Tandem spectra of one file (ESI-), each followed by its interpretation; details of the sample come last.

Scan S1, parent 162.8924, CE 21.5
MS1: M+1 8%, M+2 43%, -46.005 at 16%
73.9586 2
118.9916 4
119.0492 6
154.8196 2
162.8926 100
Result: Reads as inorganic or metal-containing ion. A better scan would help confirm this. Confidence 0.78. tR 1517 s.

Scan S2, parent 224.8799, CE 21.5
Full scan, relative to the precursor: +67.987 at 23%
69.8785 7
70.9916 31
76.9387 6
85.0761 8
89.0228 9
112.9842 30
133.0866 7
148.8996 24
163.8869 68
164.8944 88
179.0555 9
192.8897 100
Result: Reads as inorganic or metal-containing ion. Confidence 0.80. tR 1517 s.

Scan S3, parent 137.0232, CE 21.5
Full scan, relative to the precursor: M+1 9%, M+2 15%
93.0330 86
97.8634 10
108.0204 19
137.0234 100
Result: Reads as inorganic or metal-containing ion. A better scan would help confirm this. Confidence 0.78. tR 1517 s.

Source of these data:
Organism or sample type: Solanum lycopersicum
Mass spectrometer: Thermo Q Exactive Plus Orbitrap
Study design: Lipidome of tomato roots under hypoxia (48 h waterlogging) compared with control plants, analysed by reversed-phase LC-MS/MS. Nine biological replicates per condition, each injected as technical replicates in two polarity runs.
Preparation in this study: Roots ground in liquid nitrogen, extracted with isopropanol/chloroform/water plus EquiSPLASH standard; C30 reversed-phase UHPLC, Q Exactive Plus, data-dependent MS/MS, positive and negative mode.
This injection: extract: isopropanol/chloroform/methanol lipid extraction; method: C30 reversed phase, negative mode; strain: Moneymaker; treatment: hypoxia (48 h waterlogging); material: roots
Project: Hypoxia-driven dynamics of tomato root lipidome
